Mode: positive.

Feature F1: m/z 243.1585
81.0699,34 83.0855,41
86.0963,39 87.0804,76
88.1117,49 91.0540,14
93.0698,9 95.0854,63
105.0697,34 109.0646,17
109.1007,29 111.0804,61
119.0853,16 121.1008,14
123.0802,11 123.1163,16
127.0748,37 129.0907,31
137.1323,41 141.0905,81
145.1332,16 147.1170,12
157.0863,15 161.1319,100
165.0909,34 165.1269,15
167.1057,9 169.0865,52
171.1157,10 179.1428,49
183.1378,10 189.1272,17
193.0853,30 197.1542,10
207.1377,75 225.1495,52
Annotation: Mass differences fit 2 H2O to 207.1377, 3 H2O to 189.1272, C2H4O2 to 183.1378, CH2O2 + H2O to 179.1428. By mass alone: 165.1269 C11H17O+, 141.0905 C8H13O2+, 137.1323 C10H17+, 129.0907 C7H13O2+, 127.0748 C7H11O2+, 123.1163 C9H15+, 123.0802 C8H11O+, 121.1008 C9H13+, 111.0804 C7H11O+, 109.1007 C8H13+, 109.0646 C7H9O+, 95.0854 C7H11+, 93.0698 C7H9+, 88.1117 C5H14N+, 87.0804 C5H11O+, 86.0963 C5H12N+, 83.0855 C6H11+, 81.0699 C6H9+. Observed at 3.3 min.

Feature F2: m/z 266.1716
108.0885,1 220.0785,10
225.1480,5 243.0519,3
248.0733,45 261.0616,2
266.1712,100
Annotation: Ion formula C13H25NNaO3+; adduct and structure open. Another ion of the same compound would help confirm this. Observed at 3.4 min.

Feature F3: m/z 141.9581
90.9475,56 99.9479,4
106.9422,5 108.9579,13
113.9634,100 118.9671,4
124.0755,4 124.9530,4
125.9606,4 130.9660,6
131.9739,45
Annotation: Probably not a sample metabolite as such: iron adduct ion, FeC3H4NO2+. Confidence 0.97. Observed at 3.5 min.

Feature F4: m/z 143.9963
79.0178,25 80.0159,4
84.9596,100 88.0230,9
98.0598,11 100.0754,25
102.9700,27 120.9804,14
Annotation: Probably not a sample metabolite as such: calcium adduct ion, CaC3H6NO3+. Confidence 0.58. Observed at 3.6 min.

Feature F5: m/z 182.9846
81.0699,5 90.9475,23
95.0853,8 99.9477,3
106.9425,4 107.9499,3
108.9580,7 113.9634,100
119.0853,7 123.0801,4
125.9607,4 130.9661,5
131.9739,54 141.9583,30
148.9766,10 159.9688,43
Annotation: Likely inorganic or metal-containing ion. Confidence 0.80. Observed at 3.3 min.

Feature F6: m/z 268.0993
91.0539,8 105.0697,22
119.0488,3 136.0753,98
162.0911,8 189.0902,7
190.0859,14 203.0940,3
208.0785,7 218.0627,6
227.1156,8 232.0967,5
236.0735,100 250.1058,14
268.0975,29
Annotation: Ion formula probably C13H18NO3S+. Confidence 0.80. Observed at 3.6 min.
Peak formulas, by exact mass: 268.0975: precursor | 236.0735: C12H14NO2S+ | 232.0967: C13H14NO3+ | 218.0627: C12H12NOS+ | 208.0785: C11H14NOS+ | 190.0859: C11H12NO2+ | 189.0902: C12H13O2+ | 162.0911: C10H12NO+ | 136.0753: C8H10NO+ | 105.0697: C8H9+ | 91.0539: C7H7+

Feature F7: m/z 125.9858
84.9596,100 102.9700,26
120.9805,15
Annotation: Probably not a sample metabolite as such: calcium adduct ion, CaC3H4NO2+. Confidence 0.65. Observed at 3.4 min.

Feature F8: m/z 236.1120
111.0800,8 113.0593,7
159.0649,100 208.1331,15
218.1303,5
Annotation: Likely triacetin, CC(=O)OCC(COC(C)=O)OC(C)=O (C9H14O6, [M+NH4]+). Confidence 0.88. Observed at 3.7 min.
Chance of each structure for C9H14O6 [M+NH4]+: triacetin, CC(=O)OCC(COC(C)=O)OC(C)=O, p=0.88 | none of these, p=0.12
Peak formulas, by exact mass: 159.0649: C7H11O4+ | 113.0593: C6H9O2+ | 111.0800: C7H11O+

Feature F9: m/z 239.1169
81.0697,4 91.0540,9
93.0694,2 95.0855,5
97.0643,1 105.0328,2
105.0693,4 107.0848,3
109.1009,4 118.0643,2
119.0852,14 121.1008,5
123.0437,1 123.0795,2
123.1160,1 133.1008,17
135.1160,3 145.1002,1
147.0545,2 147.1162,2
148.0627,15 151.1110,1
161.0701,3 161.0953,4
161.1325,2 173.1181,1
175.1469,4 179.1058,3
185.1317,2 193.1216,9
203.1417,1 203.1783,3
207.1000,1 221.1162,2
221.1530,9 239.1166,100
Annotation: C15H15N2O+; most likely C15H14N2O as [M+H]+. No structure assigned. Confidence 0.81. Observed at 3.6 min.
Peak formulas, by exact mass: 239.1166: precursor | 161.0953: C11H13O+ | 161.0701: C9H9N2O+ | 148.0627: C8H8N2O+• | 147.0545: C8H7N2O+ | 145.1002: C11H13+ | 123.0795: C8H11O+ | 119.0852: C9H11+ | 118.0643: C8H8N+ | 107.0848: C8H11+ | 105.0693: C8H9+ | 105.0328: C7H5O+ | 97.0643: C6H9O+ | 95.0855: C7H11+ | 93.0694: C7H9+ | 91.0540: C7H7+ | 81.0697: C6H9+

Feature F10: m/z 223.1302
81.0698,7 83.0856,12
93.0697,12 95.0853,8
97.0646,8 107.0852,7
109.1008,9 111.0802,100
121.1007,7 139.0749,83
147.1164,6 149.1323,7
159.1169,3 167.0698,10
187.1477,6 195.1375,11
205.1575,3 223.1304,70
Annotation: By mass alone: 111.0802 C7H11O+, 109.1008 C8H13+, 97.0646 C6H9O+, 95.0853 C7H11+, 83.0856 C6H11+, 81.0698 C6H9+. Observed at 3.4 min.

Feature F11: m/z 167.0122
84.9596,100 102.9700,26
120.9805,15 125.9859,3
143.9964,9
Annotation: Likely inorganic or metal-containing ion. Confidence 0.80. Observed at 3.5 min.

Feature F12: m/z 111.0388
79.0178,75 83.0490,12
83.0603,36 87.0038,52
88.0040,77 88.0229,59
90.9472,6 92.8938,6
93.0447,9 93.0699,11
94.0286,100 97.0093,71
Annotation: Not annotated. Observed at 3.5 min.

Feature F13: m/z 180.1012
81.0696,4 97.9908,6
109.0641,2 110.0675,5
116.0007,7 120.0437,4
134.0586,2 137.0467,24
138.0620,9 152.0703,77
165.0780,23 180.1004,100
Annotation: C10H14NO2+; most likely C10H13NO2 as [M+H]+. No structure assigned. Confidence 0.84. Observed at 3.7 min.
Chance of each structure for C10H13NO2 [M+H]+: ethyl 4-(methylamino)benzoate, CCOC(=O)c1ccc(NC)cc1, p=0.13 | none of these, p=0.87
Peak formulas, by exact mass: 180.1004: precursor | 165.0780: C9H11NO2+• | 152.0703: C8H10NO2+ | 137.0467: C7H7NO2+• | 120.0437: C7H6NO+ | 81.0696: C6H9+

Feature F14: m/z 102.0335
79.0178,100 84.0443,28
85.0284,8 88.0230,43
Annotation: No confident match or formula. Observed at 3.3 min.

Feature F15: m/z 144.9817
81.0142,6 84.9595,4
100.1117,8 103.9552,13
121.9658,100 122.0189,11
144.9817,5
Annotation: Likely inorganic or metal-containing ion. Confidence 0.80. Observed at 3.7 min.

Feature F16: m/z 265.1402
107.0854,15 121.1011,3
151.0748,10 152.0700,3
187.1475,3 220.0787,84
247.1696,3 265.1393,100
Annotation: Ion formula probably C13H22NaO4+. Another ion of the same compound would help confirm this. Observed at 3.6 min.

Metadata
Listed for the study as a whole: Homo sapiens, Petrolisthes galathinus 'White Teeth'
MS platform: Q Exactive
Extract: methanol-water (1:1)
Method: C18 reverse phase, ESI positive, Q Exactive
Study: phase2 1000 teeth
